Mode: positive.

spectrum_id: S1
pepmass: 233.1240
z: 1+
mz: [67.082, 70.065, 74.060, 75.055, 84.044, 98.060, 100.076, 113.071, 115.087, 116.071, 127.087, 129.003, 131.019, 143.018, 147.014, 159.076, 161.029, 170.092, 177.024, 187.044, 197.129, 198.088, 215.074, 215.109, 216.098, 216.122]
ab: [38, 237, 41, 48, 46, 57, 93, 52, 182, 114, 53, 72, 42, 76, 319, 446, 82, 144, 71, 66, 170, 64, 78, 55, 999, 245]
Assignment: Losses from the precursor: NH3 to 216.098. Low-mass fragments fit 170.092 C7H12N3O2+, 159.076 C6H11N2O3+, 127.087 C6H11N2O+, 116.071 C5H10NO2+, 115.087 C5H11N2O+, 113.071 C5H9N2O+, 100.076 C5H10NO+, 98.060 C5H8NO+, 70.065 C4H8N+. Commonly read as 70.065 (proline immonium), though other structures fit. No confident formula. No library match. Retention 1.9 min.

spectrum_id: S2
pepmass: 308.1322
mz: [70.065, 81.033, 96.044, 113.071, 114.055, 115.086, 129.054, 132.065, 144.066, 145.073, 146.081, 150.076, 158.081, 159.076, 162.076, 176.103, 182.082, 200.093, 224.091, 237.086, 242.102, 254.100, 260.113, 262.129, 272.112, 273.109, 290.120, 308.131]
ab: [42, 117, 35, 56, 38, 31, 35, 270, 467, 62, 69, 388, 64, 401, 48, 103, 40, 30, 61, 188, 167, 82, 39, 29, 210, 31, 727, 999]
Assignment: Losses from the precursor: 2 H2O to 272.112, 3 H2O to 254.100. Low-mass fragments fit 162.076 C6H12NO4+, 159.076 C6H11N2O3+, 158.081 C7H12NO3+, 150.076 C5H12NO4+, 146.081 C6H12NO3+, 144.066 C6H10NO3+, 132.065 C5H10NO3+, 114.055 C5H8NO2+, 113.071 C5H9N2O+, 81.033 C5H5O+, 70.065 C4H8N+. No confident formula. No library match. Retention 1.8 min.

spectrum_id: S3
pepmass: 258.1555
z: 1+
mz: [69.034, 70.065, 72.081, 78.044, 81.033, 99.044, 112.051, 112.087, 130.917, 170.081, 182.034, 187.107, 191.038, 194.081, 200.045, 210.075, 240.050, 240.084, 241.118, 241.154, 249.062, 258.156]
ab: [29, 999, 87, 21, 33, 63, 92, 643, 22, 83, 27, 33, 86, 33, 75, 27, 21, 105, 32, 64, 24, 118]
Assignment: Low-mass fragments fit 112.087 C5H10N3+, 112.051 C4H6N3O+. Ranked ion formulas (unconfirmed): C10H20N5O3+ (68% of fragment height). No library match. Retention 1.9 min.

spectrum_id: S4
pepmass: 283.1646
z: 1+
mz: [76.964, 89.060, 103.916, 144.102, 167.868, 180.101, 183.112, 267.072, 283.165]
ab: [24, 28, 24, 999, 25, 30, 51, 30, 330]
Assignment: Ranked ion formulas (unconfirmed): C14H23N2O4+ (63% of fragment height). Top candidate: [M+H]+ of C14H22N2O4. Assuming C14H23N2O4+: main product ions: 183.112 C9H15N2O2+, 144.102 C7H14NO2+. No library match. Retention 2.0 min.

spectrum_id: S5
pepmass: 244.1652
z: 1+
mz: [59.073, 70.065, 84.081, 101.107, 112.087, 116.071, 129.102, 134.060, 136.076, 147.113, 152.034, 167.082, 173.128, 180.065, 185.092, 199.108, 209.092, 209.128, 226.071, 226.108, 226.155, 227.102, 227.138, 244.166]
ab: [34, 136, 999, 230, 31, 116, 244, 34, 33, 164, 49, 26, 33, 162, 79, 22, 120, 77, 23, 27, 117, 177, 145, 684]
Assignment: [M+H]+ of C11H21N3O3; a weak lead is Lysylproline, NCCCCC(N)C(=O)N1CCCC1C(=O)O or something close to it. Class: Carboxylic acids and derivatives. Retention 2.0 min.
Annotated peaks: m/z 244.166 precursor; m/z 227.138 C11H19N2O3+ loss of NH3; m/z 226.155 C11H20N3O2+ loss of H2O; m/z 209.128 C11H17N2O2+ loss of H2O + NH3; m/z 185.092 C8H13N2O3+ loss of C3H9N; m/z 147.113 C6H15N2O2+ loss of C5H7NO; m/z 129.102 C6H13N2O+ loss of C5H9NO2; m/z 116.071 C5H10NO2+ loss of C6H12N2O; m/z 101.107 C5H13N2+ loss of C6H9NO3; m/z 84.081 C5H10N+ loss of C6H12N2O3; m/z 70.065 C4H8N+ loss of C7H14N2O3
Chance of each structure for C11H21N3O3 [M+H]+: Lysylproline, NCCCCC(N)C(=O)N1CCCC1C(=O)O (0.63); none of these (0.37)

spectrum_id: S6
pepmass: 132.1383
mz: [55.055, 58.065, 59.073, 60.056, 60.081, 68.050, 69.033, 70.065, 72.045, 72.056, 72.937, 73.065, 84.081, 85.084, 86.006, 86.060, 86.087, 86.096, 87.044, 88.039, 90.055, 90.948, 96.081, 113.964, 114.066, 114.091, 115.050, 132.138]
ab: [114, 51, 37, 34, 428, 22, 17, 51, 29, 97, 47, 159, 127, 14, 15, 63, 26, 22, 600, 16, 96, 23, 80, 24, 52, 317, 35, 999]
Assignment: C7H18NO+; most likely C7H18NO as [M]+. No structure assigned. Retention 2.0 min.

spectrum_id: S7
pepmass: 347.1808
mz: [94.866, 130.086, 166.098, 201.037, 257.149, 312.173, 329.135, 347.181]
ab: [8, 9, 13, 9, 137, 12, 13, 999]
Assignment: Low-mass fragments fit 130.086 C6H12NO2+. Ranked ion formulas (unconfirmed): C15H27N2O7+ (47% of fragment height). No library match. Retention 1.9 min.

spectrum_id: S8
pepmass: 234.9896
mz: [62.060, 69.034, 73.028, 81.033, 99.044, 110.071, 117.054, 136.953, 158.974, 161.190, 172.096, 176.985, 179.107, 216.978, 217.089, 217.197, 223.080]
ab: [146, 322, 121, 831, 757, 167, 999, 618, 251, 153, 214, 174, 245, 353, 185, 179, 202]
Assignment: Losses from the precursor: H2O to 216.978. Low-mass fragments fit 99.044 C5H7O2+, 81.033 C5H5O+, 73.028 C3H5O2+, 69.034 C4H5O+. No confident formula. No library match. Retention 2.0 min.

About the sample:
Organism or sample type: Homo sapiens
Extract: wet
Material: stool
Method: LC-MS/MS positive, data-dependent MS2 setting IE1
Treatment: vegan diet
Title: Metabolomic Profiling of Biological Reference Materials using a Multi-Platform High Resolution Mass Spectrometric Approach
